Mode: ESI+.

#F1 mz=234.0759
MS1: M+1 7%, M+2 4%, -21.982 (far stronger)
(85.029, 17) C4H5O2+;(112.073, 15) C4H11NNaO+;(144.992, 100) C3H6NaO3S+;(173.081, 6);(175.087, 5)
(217.107, 6);(234.075, 27) C7H17NNaO4S+ precursor
Tentatively C[N+](C)(CCO)CCCS(=O)(=O)[O-] (C7H17NO4S, [M+Na]+). Likely class: Organic sulfonic acids and derivatives. RT 229 s. CE 35.
Candidates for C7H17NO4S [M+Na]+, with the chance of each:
  C[N+](C)(CCO)CCCS(=O)(=O)[O-] 0.57
  not listed 0.43

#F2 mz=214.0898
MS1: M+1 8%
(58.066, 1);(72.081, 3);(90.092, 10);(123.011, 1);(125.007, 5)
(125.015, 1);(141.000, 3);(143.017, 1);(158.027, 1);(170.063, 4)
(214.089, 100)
Best ion formula, uncertain: C7H18NO4S+. What was isolated is the M+2 isotope of that ion. RT 236 s. CE 35.

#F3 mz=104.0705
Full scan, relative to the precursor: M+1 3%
(57.034, 19) C3H5O+;(58.066, 7) C3H8N+;(86.060, 100) C4H8NO+;(104.071, 88) C4H10NO2+ precursor
[M+H]+ of C4H9NO2; a weak lead is 3-aminoisobutanoic acid, CC(CN)C(=O)O or something close to it. RT 238 s. CE 35.
Candidates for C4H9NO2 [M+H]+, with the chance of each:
  3-aminoisobutanoic acid, CC(CN)C(=O)O 0.40
  not listed 0.60

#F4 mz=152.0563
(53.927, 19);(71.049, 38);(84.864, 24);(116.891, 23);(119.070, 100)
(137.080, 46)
No annotation. The spectrum may be mixed. RT 239 s. CE 35.

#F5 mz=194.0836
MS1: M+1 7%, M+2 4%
(71.073, 4);(72.081, 55) C4H10N+;(123.011, 29) C3H7O3S+;(135.043, 7);(141.021, 7)
(147.080, 32);(148.111, 4);(194.084, 100) C7H16NO3S+ precursor
Best ion formula, uncertain: C7H16NO3S+. RT 242 s. CE 35.

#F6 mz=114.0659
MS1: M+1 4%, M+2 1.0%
(68.050, 1);(72.045, 2) C3H6NO+;(86.071, 11) C3H8N3+;(104.082, 1);(114.066, 100) C4H8N3O+ precursor
[M+H]+ of C4H7N3O, probably Creatinine, CN1CC(=O)NC1=N. RT 248 s. CE 35.
Candidates, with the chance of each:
  Creatinine, CN1CC(=O)NC1=N as [M+H]+ 0.71
  Creatine, CN(CC(=O)O)C(=N)N as [M+H-H2O]+ 0.05
  not listed 0.24

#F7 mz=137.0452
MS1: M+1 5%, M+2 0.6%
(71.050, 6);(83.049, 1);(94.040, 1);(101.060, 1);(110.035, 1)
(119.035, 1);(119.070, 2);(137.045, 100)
Composition C5H5N4O+; not identified further. RT 251 s. CE 35.

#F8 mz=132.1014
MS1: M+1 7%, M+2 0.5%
(86.097, 100) C5H12N+;(132.101, 4) C6H14NO2+ precursor
Ion C6H14NO2+, likely [M+H]+ of C6H13NO2; structure open. Likely class: Carboxylic acids and derivatives. RT 251 s. CE 35.
Candidates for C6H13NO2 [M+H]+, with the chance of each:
  Isoleucine, CCC(C)C(N)C(=O)O 0.27
  Leucine, CC(C)CC(N)C(=O)O 0.05
  not listed 0.68

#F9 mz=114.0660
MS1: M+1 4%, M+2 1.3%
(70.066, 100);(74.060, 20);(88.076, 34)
Best ion formula, uncertain: C4H8N3O+. RT 252 s. CE 35.

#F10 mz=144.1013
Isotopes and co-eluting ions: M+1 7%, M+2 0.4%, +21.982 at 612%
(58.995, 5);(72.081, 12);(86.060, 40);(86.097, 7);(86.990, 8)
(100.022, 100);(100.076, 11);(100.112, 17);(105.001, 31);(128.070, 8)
Composition C7H14NO2+; not identified further. Some main peaks are unassigned, so the spectrum may be mixed. RT 255 s. CE 35.

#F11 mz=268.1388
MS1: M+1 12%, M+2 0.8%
(86.097, 12) C5H12N+;(132.101, 9) C6H14NO2+;(137.045, 100) C5H5N4O+
Ion C11H18N5O3+, likely [M+H]+ of C11H17N5O3; structure open. RT 261 s. CE 35.

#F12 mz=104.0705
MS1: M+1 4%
(57.034, 15) C3H5O+;(58.066, 5) C3H8N+;(75.044, 4);(86.060, 100) C4H8NO+;(104.071, 82) C4H10NO2+ precursor
[M+H]+ of C4H9NO2; a weak lead is 3-aminoisobutanoic acid, CC(CN)C(=O)O or something close to it. RT 264 s. CE 35.
Candidates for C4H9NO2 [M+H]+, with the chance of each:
  3-aminoisobutanoic acid, CC(CN)C(=O)O 0.40
  not listed 0.60

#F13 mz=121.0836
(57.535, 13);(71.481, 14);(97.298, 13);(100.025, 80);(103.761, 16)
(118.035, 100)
Best ion formula, uncertain: C8H10N+. What was isolated is the M+1 isotope of that ion. The spectrum may be mixed. RT 267 s. CE 35.

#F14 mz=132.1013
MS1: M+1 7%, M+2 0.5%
(86.097, 100) C5H12N+;(132.101, 4) C6H14NO2+ precursor
Ion C6H14NO2+, likely [M+H]+ of C6H13NO2; structure open. Likely class: Carboxylic acids and derivatives. RT 273 s. CE 35.
Candidates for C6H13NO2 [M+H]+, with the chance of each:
  Leucine, CC(C)CC(N)C(=O)O 0.32
  Isoleucine, CCC(C)C(N)C(=O)O 0.10
  Norleucine, CCCCC(N)C(=O)O 0.04
  not listed 0.54

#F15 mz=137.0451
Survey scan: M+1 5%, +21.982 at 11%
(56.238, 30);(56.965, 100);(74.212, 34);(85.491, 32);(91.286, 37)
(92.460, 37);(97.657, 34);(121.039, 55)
Best ion formula, uncertain: C5H5N4O+. This scan alone may not settle the call. Some main peaks are unassigned, so the spectrum may be mixed. RT 280 s. CE 35.

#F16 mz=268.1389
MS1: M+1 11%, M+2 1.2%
(86.097, 15) C5H12N+;(132.101, 11) C6H14NO2+;(137.045, 100) C5H5N4O+
Ion C11H18N5O3+, likely [M+H]+ of C11H17N5O3; structure open. Likely class: Carboxylic acids and derivatives. This scan alone may not settle the call. RT 283 s. CE 35.

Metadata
Organism: Mus musculus
Acquired on: Thermo Q Exactive Orbitrap
Health: normal pregnancy (euglycemic)
Genotype: wild type dam
Treatment: 13C-glucose infusion of dam for 3 hours
Time: embryonic day 15
Material: fetal brain
This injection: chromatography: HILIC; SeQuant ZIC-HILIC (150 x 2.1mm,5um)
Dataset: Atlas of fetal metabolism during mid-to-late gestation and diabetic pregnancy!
